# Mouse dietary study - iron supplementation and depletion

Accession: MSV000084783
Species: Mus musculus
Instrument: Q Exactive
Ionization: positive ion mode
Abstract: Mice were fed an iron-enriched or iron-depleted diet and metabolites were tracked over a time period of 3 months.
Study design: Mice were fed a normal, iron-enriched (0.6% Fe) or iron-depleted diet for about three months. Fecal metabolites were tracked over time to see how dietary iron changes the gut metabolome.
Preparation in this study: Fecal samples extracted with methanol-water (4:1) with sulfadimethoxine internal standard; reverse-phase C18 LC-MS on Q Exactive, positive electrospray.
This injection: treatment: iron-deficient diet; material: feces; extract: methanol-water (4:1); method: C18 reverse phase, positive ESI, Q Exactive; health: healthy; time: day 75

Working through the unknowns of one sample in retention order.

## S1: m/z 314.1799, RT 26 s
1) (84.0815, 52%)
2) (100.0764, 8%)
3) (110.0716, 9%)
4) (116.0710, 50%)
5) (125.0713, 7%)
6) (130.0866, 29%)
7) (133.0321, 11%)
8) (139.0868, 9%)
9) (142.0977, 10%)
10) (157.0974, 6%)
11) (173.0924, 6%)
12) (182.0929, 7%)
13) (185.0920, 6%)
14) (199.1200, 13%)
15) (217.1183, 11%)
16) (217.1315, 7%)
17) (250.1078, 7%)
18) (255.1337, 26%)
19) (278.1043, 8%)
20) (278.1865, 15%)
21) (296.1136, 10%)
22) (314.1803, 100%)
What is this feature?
By mass alone: 173.0924 C7H13N2O3+, 157.0974 C7H13N2O2+, 142.0977 C6H12N3O+, 130.0866 C6H12NO2+, 116.0710 C5H10NO2+, 110.0716 C5H8N3+, 100.0764 C5H10NO+, 84.0815 C5H10N+. Commonly read as 110.0716 (histidine immonium), 84.0815 (lysine or pipecolate immonium), though other structures fit.

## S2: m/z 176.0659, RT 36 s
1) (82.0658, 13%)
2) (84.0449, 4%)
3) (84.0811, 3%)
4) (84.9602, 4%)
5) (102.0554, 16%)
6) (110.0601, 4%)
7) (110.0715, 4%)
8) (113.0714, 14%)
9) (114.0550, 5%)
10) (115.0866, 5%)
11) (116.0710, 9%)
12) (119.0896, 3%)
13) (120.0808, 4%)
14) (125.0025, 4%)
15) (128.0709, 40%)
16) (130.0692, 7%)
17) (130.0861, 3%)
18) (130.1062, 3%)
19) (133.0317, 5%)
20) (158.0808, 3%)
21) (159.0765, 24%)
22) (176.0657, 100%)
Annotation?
Ion formula probably C5H10N3O4+. The call may need more than this one scan.

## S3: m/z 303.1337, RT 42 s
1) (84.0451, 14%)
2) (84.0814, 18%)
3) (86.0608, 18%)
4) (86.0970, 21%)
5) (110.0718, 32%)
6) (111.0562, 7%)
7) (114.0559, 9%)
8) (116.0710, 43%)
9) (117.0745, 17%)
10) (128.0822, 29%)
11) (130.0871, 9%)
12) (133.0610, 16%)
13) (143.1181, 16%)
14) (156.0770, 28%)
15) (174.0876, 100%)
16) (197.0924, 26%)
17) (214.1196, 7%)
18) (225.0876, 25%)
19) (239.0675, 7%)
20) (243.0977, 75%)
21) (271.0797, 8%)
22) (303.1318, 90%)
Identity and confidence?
Losses from the precursor: C6H6 to 225.0876. By mass alone: 156.0770 C6H10N3O2+, 130.0871 C6H12NO2+, 128.0822 C5H10N3O+, 116.0710 C5H10NO2+, 114.0559 C5H8NO2+, 110.0718 C5H8N3+, 86.0970 C5H12N+, 86.0608 C4H8NO+, 84.0814 C5H10N+, 84.0451 C4H6NO+. Commonly read as 110.0718 (histidine immonium), 86.0970 (leucine or isoleucine immonium), 84.0814 (lysine or pipecolate immonium), though other structures fit.
